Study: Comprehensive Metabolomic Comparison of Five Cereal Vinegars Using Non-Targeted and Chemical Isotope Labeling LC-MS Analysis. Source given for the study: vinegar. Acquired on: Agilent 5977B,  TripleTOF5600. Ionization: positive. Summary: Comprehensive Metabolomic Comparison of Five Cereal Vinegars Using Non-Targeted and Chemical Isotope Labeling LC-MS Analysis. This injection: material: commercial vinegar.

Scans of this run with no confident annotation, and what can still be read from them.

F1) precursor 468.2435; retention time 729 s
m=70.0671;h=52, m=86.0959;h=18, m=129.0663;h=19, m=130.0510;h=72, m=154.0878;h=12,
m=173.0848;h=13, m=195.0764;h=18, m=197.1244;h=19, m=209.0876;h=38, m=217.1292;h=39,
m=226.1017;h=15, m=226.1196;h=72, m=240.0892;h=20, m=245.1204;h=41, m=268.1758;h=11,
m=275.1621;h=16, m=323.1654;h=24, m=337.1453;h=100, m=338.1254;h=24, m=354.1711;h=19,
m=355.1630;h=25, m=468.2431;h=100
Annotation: Best ion formula, uncertain: C21H34N5O7+. (p = 0.54).
Assigned peaks: m/z 86.0959 C5H12N+; m/z 129.0663 C5H9N2O2+; m/z 130.0510 C5H8NO3+; m/z 173.0848 C11H11NO+•; m/z 195.0764 C9H11N2O3+; m/z 197.1244 C5H17N4O4+; m/z 209.0876 C5H13N4O5+; m/z 217.1292 C8H17N4O3+; m/z 226.1196 C10H16N3O3+; m/z 240.0892 C12H10N5O+; m/z 245.1204 C18H15N+•; m/z 275.1621 C12H23N2O5+; m/z 323.1654 C19H21N3O2+•; m/z 338.1254 C16H20NO7+; m/z 354.1711 C19H22N4O3+•; m/z 355.1630 C15H23N4O6+; m/z 468.2431 C21H34N5O7+ precursor

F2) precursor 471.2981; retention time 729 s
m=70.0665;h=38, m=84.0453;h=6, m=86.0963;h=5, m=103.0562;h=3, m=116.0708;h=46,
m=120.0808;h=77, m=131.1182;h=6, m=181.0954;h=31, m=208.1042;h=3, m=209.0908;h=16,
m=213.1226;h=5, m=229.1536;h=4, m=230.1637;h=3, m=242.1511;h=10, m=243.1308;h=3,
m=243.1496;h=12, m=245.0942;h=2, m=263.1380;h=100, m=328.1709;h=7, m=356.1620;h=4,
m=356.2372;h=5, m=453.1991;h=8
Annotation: Best ion formula, uncertain: C22H40N5O6+. What was isolated is the M+1 isotope of that ion. (p = 0.68)

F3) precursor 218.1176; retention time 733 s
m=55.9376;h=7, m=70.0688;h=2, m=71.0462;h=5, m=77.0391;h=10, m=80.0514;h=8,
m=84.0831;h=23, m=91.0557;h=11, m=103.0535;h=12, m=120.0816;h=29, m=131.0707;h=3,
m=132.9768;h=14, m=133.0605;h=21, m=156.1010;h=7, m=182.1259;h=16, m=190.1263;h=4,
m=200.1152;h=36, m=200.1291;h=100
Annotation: Low-mass fragments fit 120.0816 C8H10N+, 77.0391 C6H5+. Possible markers: 120.0816 (phenylalanine immonium).

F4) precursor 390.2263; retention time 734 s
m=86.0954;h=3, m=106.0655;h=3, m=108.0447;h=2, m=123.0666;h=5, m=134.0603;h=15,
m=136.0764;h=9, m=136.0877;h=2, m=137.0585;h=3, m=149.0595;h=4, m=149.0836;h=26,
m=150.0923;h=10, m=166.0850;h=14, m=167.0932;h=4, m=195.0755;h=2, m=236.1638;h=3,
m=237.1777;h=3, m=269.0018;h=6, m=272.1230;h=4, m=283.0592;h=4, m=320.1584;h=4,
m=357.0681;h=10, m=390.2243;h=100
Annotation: Low-mass fragments fit 150.0923 C9H12NO+, 136.0764 C8H10NO+, 106.0655 C7H8N+, 86.0954 C5H12N+. Possible markers: 136.0764 (tyrosine immonium).

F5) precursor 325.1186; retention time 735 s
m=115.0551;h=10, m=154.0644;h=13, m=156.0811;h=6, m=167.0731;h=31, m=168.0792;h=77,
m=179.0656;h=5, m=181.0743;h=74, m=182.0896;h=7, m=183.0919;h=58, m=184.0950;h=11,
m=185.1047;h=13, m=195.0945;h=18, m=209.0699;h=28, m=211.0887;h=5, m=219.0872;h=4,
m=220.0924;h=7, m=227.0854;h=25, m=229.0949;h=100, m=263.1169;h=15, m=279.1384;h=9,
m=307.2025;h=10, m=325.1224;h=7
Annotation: Low-mass fragments fit 156.0811 C11H10N+, 115.0551 C9H7+.

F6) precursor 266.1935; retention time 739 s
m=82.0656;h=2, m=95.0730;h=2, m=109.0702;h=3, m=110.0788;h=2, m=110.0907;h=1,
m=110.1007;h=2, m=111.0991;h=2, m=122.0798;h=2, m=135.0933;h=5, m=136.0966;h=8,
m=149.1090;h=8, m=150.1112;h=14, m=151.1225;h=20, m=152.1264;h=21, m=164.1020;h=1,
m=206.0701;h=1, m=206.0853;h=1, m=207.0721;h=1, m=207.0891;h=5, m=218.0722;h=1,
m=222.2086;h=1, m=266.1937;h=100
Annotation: The ion is C15H25N2O2+. What was isolated is the M+1 isotope of that ion.

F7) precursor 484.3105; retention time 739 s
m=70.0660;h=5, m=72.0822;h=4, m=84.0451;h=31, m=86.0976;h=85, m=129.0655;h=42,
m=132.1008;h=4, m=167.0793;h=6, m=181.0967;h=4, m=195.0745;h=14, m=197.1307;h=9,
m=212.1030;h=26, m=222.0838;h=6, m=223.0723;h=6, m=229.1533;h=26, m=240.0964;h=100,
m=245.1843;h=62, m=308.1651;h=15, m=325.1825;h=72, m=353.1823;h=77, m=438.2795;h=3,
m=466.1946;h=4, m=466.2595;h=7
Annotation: The ion is C23H42N5O6+. This ion alone may not settle the call. (p = 0.90).
Assigned peaks: m/z 70.0660 C4H8N+; m/z 84.0451 C4H6NO+; m/z 86.0976 C5H12N+; m/z 129.0655 C5H9N2O2+; m/z 212.1030 C9H14N3O3+; m/z 222.0838 C5H12N5O5+; m/z 223.0723 C10H11N2O4+; m/z 308.1651 C20H22NO2+; m/z 353.1823 C16H25N4O5+

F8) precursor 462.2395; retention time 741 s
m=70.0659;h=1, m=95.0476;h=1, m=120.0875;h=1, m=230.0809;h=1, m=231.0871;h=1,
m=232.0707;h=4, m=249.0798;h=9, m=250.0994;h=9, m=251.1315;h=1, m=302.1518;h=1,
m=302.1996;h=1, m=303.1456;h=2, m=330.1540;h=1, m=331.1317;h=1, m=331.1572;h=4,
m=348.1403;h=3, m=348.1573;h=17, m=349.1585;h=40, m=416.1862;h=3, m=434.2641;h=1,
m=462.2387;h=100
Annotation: The ion is C21H34N4NaO6+. What was isolated is the M+1 isotope of that ion.
